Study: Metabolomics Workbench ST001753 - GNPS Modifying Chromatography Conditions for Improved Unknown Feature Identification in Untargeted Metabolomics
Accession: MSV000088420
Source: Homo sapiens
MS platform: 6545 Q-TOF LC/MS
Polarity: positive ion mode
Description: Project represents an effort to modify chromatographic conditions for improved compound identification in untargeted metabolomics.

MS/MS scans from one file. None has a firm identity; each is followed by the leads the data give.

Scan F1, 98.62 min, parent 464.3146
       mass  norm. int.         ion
    42.0337          27
    44.0500         939    C2H6N+
    57.0692          42     C4H9+
    67.0546          55     C5H7+
    69.0687          27
    70.0643          48    C4H8N+
    79.0550          40     C6H7+
    81.0702          57     C6H9+
    93.0690          40     C7H9+
    98.9841          27
   109.1019          34
   142.0263          34
   184.0707          27
   292.2992         999  C20H38N+
   293.3022          83
   310.3088         672 C20H40NO+
   311.3134          57
   390.2777          96 C20H41NO4P+ (loss of C3H6O2)
   401.3384          31
   429.3347          28
   446.3017         379 C23H45NO5P+ (loss of H2O)
   464.3150         754 C23H47NO6P+ (precursor)
Probably LPE O-18:2, C23H46NO6P, as [M+H]+.

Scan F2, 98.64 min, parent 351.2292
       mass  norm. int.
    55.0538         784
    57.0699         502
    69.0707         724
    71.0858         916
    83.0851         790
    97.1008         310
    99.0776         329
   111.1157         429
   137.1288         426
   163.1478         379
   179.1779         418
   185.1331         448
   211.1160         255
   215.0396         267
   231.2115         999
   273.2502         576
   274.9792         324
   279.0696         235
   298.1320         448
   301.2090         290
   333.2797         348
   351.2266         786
By mass alone: 163.1478 C12H19+, 97.1008 C7H13+, 83.0851 C6H11+, 71.0858 C5H11+, 57.0699 C4H9+, 55.0538 C4H7+.

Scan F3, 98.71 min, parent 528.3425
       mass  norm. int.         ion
    86.0964         149   C5H12N+
   104.1067         999  C5H14NO+
   469.2678         913 C23H43NaO6P+ (loss of C3H9N)
   470.2704          34
   528.3409         623 C26H52NNaO6P+ (precursor)
Probably LPC O-18:2, C26H52NO6P, as [M+Na]+.
